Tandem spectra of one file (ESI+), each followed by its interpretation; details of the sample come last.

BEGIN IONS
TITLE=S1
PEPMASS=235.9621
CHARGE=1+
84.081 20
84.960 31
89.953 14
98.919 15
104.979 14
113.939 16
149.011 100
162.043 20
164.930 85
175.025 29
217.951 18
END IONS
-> Neutral losses: H2O to 217.951. tR 14 s.

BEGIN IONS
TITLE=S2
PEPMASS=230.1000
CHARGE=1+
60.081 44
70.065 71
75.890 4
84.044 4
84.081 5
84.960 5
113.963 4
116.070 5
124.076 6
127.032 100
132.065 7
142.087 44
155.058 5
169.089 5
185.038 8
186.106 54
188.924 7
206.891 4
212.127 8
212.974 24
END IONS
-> By mass alone: 132.065 C5H10NO3+, 70.065 C4H8N+, 60.081 C3H10N+. tR 20 s.

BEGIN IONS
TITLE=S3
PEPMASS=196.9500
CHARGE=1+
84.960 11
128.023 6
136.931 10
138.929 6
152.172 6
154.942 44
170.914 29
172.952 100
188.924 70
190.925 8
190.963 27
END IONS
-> Likely inorganic or metal-containing ion. tR 20 s.

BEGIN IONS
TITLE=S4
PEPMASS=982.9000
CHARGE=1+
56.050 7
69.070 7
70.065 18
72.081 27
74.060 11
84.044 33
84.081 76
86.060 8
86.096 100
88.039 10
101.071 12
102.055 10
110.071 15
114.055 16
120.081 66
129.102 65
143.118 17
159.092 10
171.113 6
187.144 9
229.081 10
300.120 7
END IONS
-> By mass alone: 171.113 C8H15N2O2+, 159.092 C10H11N2+, 143.118 C7H15N2O+, 129.102 C6H13N2O+, 120.081 C8H10N+, 114.055 C5H8NO2+, 110.071 C5H8N3+, 102.055 C4H8NO2+, 101.071 C4H9N2O+, 88.039 C3H6NO2+, 86.096 C5H12N+, 86.060 C4H8NO+, 84.081 C5H10N+, 84.044 C4H6NO+, 74.060 C3H8NO+, 72.081 C4H10N+, 70.065 C4H8N+, 69.070 C5H9+, 56.050 C3H6N+. tR 254 s.

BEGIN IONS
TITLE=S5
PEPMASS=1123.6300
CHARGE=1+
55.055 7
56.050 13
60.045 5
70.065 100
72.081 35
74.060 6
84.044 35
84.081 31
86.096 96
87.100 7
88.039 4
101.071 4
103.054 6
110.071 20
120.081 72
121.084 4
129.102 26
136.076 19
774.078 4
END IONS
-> By mass alone: 136.076 C8H10NO+, 120.081 C8H10N+, 110.071 C5H8N3+, 103.054 C8H7+, 86.096 C5H12N+, 84.081 C5H10N+, 84.044 C4H6NO+, 74.060 C3H8NO+, 72.081 C4H10N+, 70.065 C4H8N+, 56.050 C3H6N+, 55.055 C4H7+. tR 279 s.

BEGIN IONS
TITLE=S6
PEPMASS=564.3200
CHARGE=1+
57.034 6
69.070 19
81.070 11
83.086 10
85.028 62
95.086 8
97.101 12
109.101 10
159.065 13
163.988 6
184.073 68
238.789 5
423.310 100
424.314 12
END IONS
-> By mass alone: 159.065 C7H11O4+, 109.101 C8H13+, 97.101 C7H13+, 95.086 C7H11+, 85.028 C4H5O2+, 83.086 C6H11+, 81.070 C6H9+, 69.070 C5H9+, 57.034 C3H5O+. tR 396 s.

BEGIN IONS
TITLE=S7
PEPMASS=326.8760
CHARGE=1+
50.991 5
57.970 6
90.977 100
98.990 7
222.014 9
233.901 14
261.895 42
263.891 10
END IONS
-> Likely inorganic or metal-containing ion. tR 656 s.

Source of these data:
Organism: Mus musculus
Mass spectrometer: Q Exactive
Preparation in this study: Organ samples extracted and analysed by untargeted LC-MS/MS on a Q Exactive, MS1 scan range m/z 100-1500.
Sample: material: trachea; sex: female
Dataset: ABX 3D Mouse Plates 22-28
MassIVE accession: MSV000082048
